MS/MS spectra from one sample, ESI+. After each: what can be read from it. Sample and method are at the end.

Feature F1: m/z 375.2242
strong (>30%): 86.097 [C5H12N+]
medium (5-30%): 84.045 [C4H6NO+] 84.081 [C5H10N+] 88.039 [C3H6NO2+] 102.055 [C4H8NO2+] 105.070 [C8H9+] 120.066 [C4H10NO3+] 122.097 [C8H12N+] 129.102 [C6H13N2O+] 130.049 [C5H8NO3+] 133.061 [C4H9N2O3+] 143.118 [C7H15N2O+] 145.097 [C6H13N2O2+] 148.061 [C5H10NO4+] 157.097 [C7H13N2O2+] 159.113 [C7H15N2O2+] 171.113 [C8H15N2O2+] 173.092 [C7H13N2O3+] 173.128 [C8H17N2O2+] 183.113 [C9H15N2O2+] 185.165 [C10H21N2O+] 187.108 [C8H15N2O3+] 189.124 [C8H17N2O3+] 201.123 [C9H17N2O3+] 203.138 [C9H19N2O3+] 205.082 [C7H13N2O5+] 219.134 [C9H19N2O4+] 244.093 [C9H14N3O5+]
weak (<5%): 87.056 [C3H7N2O+] 101.071 [C4H9N2O+] 123.100 187.071 [C7H11N2O4+] 197.129 [C10H17N2O2+] 211.144 [C11H19N2O2+] 213.160 [C11H21N2O2+] 375.229
Result: Ion C16H31N4O6+, likely [M+H]+ of C16H30N4O6; structure open. Likely class: Polypeptides. A better scan would help confirm this. RT = 129 s

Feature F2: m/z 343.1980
strong (>30%): 86.097 [C5H12N+] 116.071 [C5H10NO2+] 183.113 [C9H15N2O2+] 196.060 [C9H10NO4+] 228.134 [C10H18N3O3+]
medium (5-30%): 84.081 [C5H10N+] 129.102 [C6H13N2O+] 141.102 [C7H13N2O+] 171.077 [C7H11N2O3+] 194.081 [C10H12NO3+] 195.076 [C9H11N2O3+] 200.139 [C9H18N3O2+] 211.108 [C10H15N2O3+] 213.087 [C9H13N2O4+] 230.114 [C9H16N3O4+] 281.149 [C14H21N2O4+ loss of CH6N2O] 326.171 [C15H24N3O5+ loss of NH3]
weak (<5%): 84.044 87.055 110.072 113.107 131.118 138.091 148.060 155.118 157.098 169.097 173.092 [C7H13N2O3+] 187.107 212.103 215.139 263.139 280.167 298.176 309.145 343.198 [C15H27N4O5+ precursor]
Result: Tentatively Leu-Asn-Pro, CC(C)CC(N)C(=O)NC(CC(N)=O)C(=O)N1CCCC1C(=O)O or a related isomer (C15H26N4O5, [M+H]+). RT = 131 s.
Chance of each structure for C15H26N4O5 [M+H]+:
54% Leu-Asn-Pro, CC(C)CC(N)C(=O)NC(CC(N)=O)C(=O)N1CCCC1C(=O)O
8% Ile-Asn-Pro, CCC(C)C(N)C(=O)NC(CC(N)=O)C(=O)N1CCCC1C(=O)O
38% none of these

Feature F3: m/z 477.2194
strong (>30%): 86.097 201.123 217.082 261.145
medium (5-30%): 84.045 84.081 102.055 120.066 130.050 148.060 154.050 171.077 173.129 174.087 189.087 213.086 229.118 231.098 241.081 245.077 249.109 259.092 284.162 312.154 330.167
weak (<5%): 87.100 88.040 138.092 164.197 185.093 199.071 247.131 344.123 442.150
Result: Low-mass fragments fit 173.129 C8H17N2O2+, 171.077 C7H11N2O3+, 154.050 C7H8NO3+, 130.050 C5H8NO3+, 120.066 C4H10NO3+, 102.055 C4H8NO2+, 86.097 C5H12N+, 84.081 C5H10N+, 84.045 C4H6NO+. No confident formula. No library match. RT = 132 s

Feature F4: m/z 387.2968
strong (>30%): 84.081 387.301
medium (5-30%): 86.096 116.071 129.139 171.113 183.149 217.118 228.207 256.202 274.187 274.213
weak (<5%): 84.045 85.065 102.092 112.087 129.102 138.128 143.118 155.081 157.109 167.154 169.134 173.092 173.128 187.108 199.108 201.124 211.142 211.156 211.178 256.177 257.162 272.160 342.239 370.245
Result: Ranked ion formulas (unconfirmed): C19H39N4O4+ (93% of fragment height). The first would be C19H38N4O4 as [M+H]+. If C19H39N4O4+: main product ions: 274.213 C13H28N3O3+, 256.202 C13H26N3O2+, 228.207 C12H26N3O+, 217.118 C9H17N2O4+, 211.156 C10H19N4O+, 183.149 C10H19N2O+, 171.113 C8H15N2O2+, 143.118 C7H15N2O+, 129.139 C7H17N2+, 116.071 C5H10NO2+, 86.096 C5H12N+, 84.081 C5H10N+. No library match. RT = 134 s

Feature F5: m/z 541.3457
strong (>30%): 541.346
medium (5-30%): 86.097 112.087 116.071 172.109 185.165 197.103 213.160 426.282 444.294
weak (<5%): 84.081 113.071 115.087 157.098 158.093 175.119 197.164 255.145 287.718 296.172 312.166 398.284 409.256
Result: Low-mass fragments fit 172.109 C7H14N3O2+, 158.093 C6H12N3O2+, 116.071 C5H10NO2+, 115.087 C5H11N2O+, 113.071 C5H9N2O+, 112.087 C5H10N3+, 86.097 C5H12N+, 84.081 C5H10N+. No confident formula. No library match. RT = 135 s

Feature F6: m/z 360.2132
strong (>30%): 86.097 [C5H12N+] 185.165 [C10H21N2O+] 213.160 [C11H21N2O2+]
medium (5-30%): 148.060 [C5H10NO4+] 247.129 [C10H19N2O5+] 261.145 [C11H21N2O5+ loss of C5H9NO]
weak (<5%): 84.045 84.081 87.100 102.055 129.102 130.050 [C5H8NO3+] 199.181 200.183 360.214 [C16H30N3O6+ precursor]
Result: Tentatively Ile-Val-Glu, CCC(C)C(N)C(=O)NC(C(=O)NC(CCC(=O)O)C(=O)O)C(C)C or a related isomer (C16H29N3O6, [M+H]+). Likely class: Polypeptides. RT = 135 s.
Chance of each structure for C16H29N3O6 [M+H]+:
18% Leu-Val-Glu, CC(C)CC(N)C(=O)NC(C(=O)NC(CCC(=O)O)C(=O)O)C(C)C
9% Ile-Val-Glu, CCC(C)C(N)C(=O)NC(C(=O)NC(CCC(=O)O)C(=O)O)C(C)C
4% Val-Leu-Glu, CC(C)CC(NC(=O)C(N)C(C)C)C(=O)NC(CCC(=O)O)C(=O)O
69% none of these

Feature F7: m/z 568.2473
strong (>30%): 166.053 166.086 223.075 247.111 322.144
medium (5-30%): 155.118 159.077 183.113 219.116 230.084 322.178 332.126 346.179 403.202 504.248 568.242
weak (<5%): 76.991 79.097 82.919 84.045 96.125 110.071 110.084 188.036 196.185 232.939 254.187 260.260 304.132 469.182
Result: Low-mass fragments fit 166.086 C9H12NO2+, 159.077 C6H11N2O3+, 155.118 C8H15N2O+. No confident formula. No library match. RT = 136 s

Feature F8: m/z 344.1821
strong (>30%): 86.097 [C5H12N+] 116.071 [C5H10NO2+] 231.098 [C9H15N2O5+]
medium (5-30%): 84.045 [C4H6NO+] 84.081 [C5H10N+] 129.102 [C6H13N2O+] 133.061 [C4H9N2O3+] 148.060 [C5H10NO4+] 183.113 [C9H15N2O2+] 183.149 [C10H19N2O+] 201.124 [C9H17N2O3+] 211.144 [C11H19N2O2+] 213.087 [C9H13N2O4+] 229.118 [C10H17N2O4+] 344.183 [C15H26N3O6+ precursor]
weak (<5%): 87.056 87.100 88.039 102.055 110.071 112.087 115.087 120.081 128.071 130.050 [C5H8NO3+] 134.045 144.066 157.134 169.133 171.077 175.119 185.165 195.112 196.061 [C9H10NO4+] 213.122 329.185
Result: Tentatively Leu-Asp-Pro, CC(C)CC(N)C(=O)NC(CC(=O)O)C(=O)N1CCCC1C(=O)O or a related isomer (C15H25N3O6, [M+H]+). Likely class: Polypeptides. RT = 137 s.
Chance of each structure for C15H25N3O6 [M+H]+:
18% Ile-Asp-Pro, CCC(C)C(N)C(=O)NC(CC(=O)O)C(=O)N1CCCC1C(=O)O
17% Leu-Asp-Pro, CC(C)CC(N)C(=O)NC(CC(=O)O)C(=O)N1CCCC1C(=O)O
65% none of these

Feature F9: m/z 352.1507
strong (>30%): 120.081 [C8H10N+] 191.118 [C11H15N2O+]
medium (5-30%): 84.044 [C4H6NO+] 84.081 [C5H10N+] 86.097 [C5H12N+] 120.044 [C7H6NO+] 129.102 [C6H13N2O+] 130.050 [C5H8NO3+] 136.076 [C8H10NO+] 148.061 [C5H10NO4+] 205.081 [C7H13N2O5+] 205.099 219.113 [C12H15N2O2+] 249.161 [C14H21N2O2+]
weak (<5%): 80.050 88.040 102.055 [C4H8NO2+] 105.070 110.071 116.071 159.077 170.045 177.102 183.113 187.071 205.133 219.148 255.132 281.113 352.148 [C16H22N3O6+ precursor]
Result: Likely Phe-Gly-Glu, NC(Cc1ccccc1)C(=O)NCC(=O)NC(CCC(=O)O)C(=O)O or a close isomer (C16H21N3O6, [M+H]+). Likely class: Polypeptides. RT = 141 s.
Chance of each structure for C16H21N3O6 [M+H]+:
72% Phe-Gly-Glu, NC(Cc1ccccc1)C(=O)NCC(=O)NC(CCC(=O)O)C(=O)O
28% none of these

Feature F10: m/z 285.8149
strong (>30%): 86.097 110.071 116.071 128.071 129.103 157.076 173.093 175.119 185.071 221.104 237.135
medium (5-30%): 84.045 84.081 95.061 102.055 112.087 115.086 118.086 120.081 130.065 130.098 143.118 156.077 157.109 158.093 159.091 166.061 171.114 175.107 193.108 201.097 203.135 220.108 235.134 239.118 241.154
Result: Low-mass fragments fit 84.081 C5H10N+, 84.045 C4H6NO+. No confident formula. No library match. RT = 144 s

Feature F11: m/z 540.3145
strong (>30%): 124.087 [C6H10N3+] 209.103 [C9H13N4O2+] 540.315 [C24H42N7O7+ precursor]
medium (5-30%): 152.082 [C7H10N3O+] 181.108 [C8H13N4O+] 276.182 [C14H22N5O+] 304.177 [C15H22N5O2+] 322.188 [C15H24N5O3+] 421.256 [C20H33N6O4+] 522.303 [C24H40N7O6+ loss of H2O]
weak (<5%): 83.061 86.097 95.060 136.087 164.082 192.077 286.166 294.192 393.261
Result: Ion C24H42N7O7+, likely [M+H]+ of C24H41N7O7; structure open. Likely class: Polypeptides. RT = 147 s

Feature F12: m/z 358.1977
strong (>30%): 86.097 [C5H12N+] 245.113 [C10H17N2O5+]
medium (5-30%): 84.045 [C4H6NO+] 84.081 [C5H10N+] 116.071 [C5H10NO2+] 129.103 [C6H13N2O+] 148.061 [C5H10NO4+] 183.149 [C10H19N2O+] 211.144 [C11H19N2O2+] 215.139 [C10H19N2O3+] 227.102 [C10H15N2O4+] 243.133 [C11H19N2O4+] 358.199 [C16H28N3O6+ precursor]
weak (<5%): 87.100 88.039 98.060 102.055 [C4H8NO2+] 110.071 126.055 129.065 130.050 131.117 132.122 133.061 143.118 155.081 156.076 169.134 181.097 181.134 185.165 197.129 199.108 209.127 243.154 298.178
Result: Tentatively Ile-Pro-Glu, CCC(C)C(N)C(=O)N1CCCC1C(=O)NC(CCC(=O)O)C(=O)O or a related isomer (C16H27N3O6, [M+H]+). RT = 148 s.
Chance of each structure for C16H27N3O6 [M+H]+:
19% Ile-Pro-Glu, CCC(C)C(N)C(=O)N1CCCC1C(=O)NC(CCC(=O)O)C(=O)O
16% Leu-Pro-Glu, CC(C)CC(N)C(=O)N1CCCC1C(=O)NC(CCC(=O)O)C(=O)O
65% none of these

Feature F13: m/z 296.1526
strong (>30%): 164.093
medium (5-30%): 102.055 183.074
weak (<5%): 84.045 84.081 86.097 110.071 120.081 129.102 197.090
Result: Low-mass fragments fit 164.093 C7H10N5+, 102.055 C4H8NO2+. No confident formula. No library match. RT = 148 s

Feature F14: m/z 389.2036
strong (>30%): 84.045 [C4H6NO+] 86.097 [C5H12N+] 129.066 [C5H9N2O2+] 185.165 [C10H21N2O+] 240.098 [C10H14N3O4+]
medium (5-30%): 84.081 [C5H10N+] 102.055 [C4H8NO2+] 132.102 [C6H14NO2+] 143.118 [C7H15N2O+] 147.076 [C5H11N2O3+] 161.092 [C6H13N2O3+] 171.113 [C8H15N2O2+] 177.087 [C6H13N2O4+] 183.112 195.077 [C9H11N2O3+] 197.128 [C10H17N2O2+] 199.181 [C11H23N2O+] 201.087 [C8H13N2O4+] 201.123 [C9H17N2O3+] 212.103 [C9H14N3O3+] 213.160 [C11H21N2O2+] 229.119 [C10H17N2O4+] 243.134 [C11H19N2O4+] 258.109 [C10H16N3O5+] 371.193 [C16H27N4O6+ loss of H2O]
weak (<5%): 90.055 [C3H8NO2+] 129.102 [C6H13N2O+] 159.077 [C6H11N2O3+] 173.129 [C8H17N2O2+] 185.129 [C9H17N2O2+] 187.108 [C8H15N2O3+] 219.135 223.072 241.082 242.150 [C11H20N3O3+] 354.166 [C16H24N3O6+ loss of H2O + NH3]
Result: Tentative composition C16H29N4O7+. This spectrum alone may not be enough to confirm it. RT = 149 s

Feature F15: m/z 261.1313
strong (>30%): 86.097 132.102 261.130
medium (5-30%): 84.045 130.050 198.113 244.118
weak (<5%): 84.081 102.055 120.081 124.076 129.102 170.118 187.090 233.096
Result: Low-mass fragments fit 132.102 C6H14NO2+, 86.097 C5H12N+, 84.045 C4H6NO+. No confident formula. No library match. RT = 149 s

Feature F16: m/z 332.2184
strong (>30%): 86.097 [C5H12N+] 187.108 [C8H15N2O3+] 199.181 [C11H23N2O+]
medium (5-30%): 102.055 [C4H8NO2+] 118.086 [C5H12NO2+] 127.087 [C6H11N2O+] 132.102 [C6H14NO2+] 142.086 [C7H12NO2+] 155.082 [C7H11N2O2+] 169.097 [C8H13N2O2+] 173.092 [C7H13N2O3+] 201.087 [C8H13N2O4+] 215.103 [C9H15N2O4+] 227.176 [C12H23N2O2+]
weak (<5%): 84.045 84.081 88.039 110.060 110.071 120.081 124.076 128.071 129.102 141.102 170.081 183.077 197.128 201.124 203.140 219.135 227.140 243.134 314.208
Result: Tentatively Leu-Ile-Ser, CCC(C)C(NC(=O)C(N)CC(C)C)C(=O)NC(CO)C(=O)O or a related isomer (C15H29N3O5, [M+H]+). RT = 152 s

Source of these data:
Species named by the depositors: Coral
Acquired on: Q Exactive
Study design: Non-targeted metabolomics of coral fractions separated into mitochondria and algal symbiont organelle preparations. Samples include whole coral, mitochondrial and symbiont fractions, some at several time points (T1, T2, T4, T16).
Data set: Coral Organelles
